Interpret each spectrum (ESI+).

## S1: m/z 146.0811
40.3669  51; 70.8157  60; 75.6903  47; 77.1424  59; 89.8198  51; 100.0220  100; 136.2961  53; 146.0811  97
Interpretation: Ion formula C6H12NO3+; adduct and structure open. This scan alone may not settle the call. Some main peaks are unassigned, so the spectrum may be mixed. RT = 29 s Collision energy 50.

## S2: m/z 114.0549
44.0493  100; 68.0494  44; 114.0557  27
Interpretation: Ion C5H8NO2+, likely [M+H]+ of C5H7NO2; structure open. The spectrum may be mixed. RT = 29 s Collision energy 50.
Structure candidates, most likely first: 0.11 1-Pyrroline-5-carboxylic acid, O=C(O)C1CCC=N1 as [M+H]+; 0.06 Acetic acid, 2-(prop-2-ynylamino)-, C#CCNCC(=O)O as [M+H]+; 0.06 Propargylglycine, C#CCC(N)C(=O)O as [M+H]+; 0.03 4-hydroxyproline, O=C(O)C1CC(O)CN1 as [M+H-H2O]+; 0.74 something else
Peaks: 44.0493: C2H6N+ (loss of C3H2O2); 68.0494: C4H6N+ (loss of CH2O2); 114.0557: C5H8NO2+ precursor

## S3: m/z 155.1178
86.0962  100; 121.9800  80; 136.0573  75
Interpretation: Ion C8H15N2O+, likely [M+H]+ of C8H14N2O; structure open. The spectrum may be mixed. RT = 27 s Collision energy 50.

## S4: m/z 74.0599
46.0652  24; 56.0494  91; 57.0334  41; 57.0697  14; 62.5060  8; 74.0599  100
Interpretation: Ion C3H8NO+, likely [M+H]+ of C3H7NO; structure open. RT = 28 s Collision energy 50.
Structure candidates for C3H7NO [M+H]+, most likely first: 0.39 Aminoacetone, CC(=O)CN; 0.09 Propanamide, CCC(N)=O; 0.03 2-aminoprop-2-en-1-ol, C=C(N)CO; 0.49 something else
Peaks: 46.0652: C2H8N+ (loss of CO); 56.0494: C3H6N+ (loss of H2O); 57.0334: C3H5O+ (loss of NH3); 74.0599: C3H8NO+ precursor

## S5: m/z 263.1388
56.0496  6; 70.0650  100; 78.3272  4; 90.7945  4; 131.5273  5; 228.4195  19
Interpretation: Ion C14H19N2O3+, likely [M+H]+ of C14H18N2O3; structure open. RT = 29 s Collision energy 50.
Peaks: 56.0496: C3H6N+; 70.0650: C4H8N+

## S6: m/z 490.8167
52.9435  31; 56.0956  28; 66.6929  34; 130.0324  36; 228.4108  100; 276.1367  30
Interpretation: Reads as inorganic or metal-containing ion. This scan alone may not settle the call. RT = 28 s Collision energy 50.

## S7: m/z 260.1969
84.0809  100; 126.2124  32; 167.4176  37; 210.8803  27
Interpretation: Ion C12H26N3O3+, likely [M+H]+ of C12H25N3O3; structure open. Likely class: Carboxylic acids and derivatives. This scan alone may not settle the call. RT = 29 s Collision energy 50.
Peaks: 84.0809: C5H10N+

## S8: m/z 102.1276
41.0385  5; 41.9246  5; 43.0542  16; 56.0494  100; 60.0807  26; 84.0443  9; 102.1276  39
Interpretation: Ion formula C6H16N+; adduct and structure open. RT = 28 s Collision energy 50.

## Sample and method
Sample origin: Escherichia coli
Mass spectrometer: Thermo Orbitrap Exploris 240
Time: 2 h
Material: culture supernatant
Treatment: untreated growth control
Strain: clinical isolate
Sample: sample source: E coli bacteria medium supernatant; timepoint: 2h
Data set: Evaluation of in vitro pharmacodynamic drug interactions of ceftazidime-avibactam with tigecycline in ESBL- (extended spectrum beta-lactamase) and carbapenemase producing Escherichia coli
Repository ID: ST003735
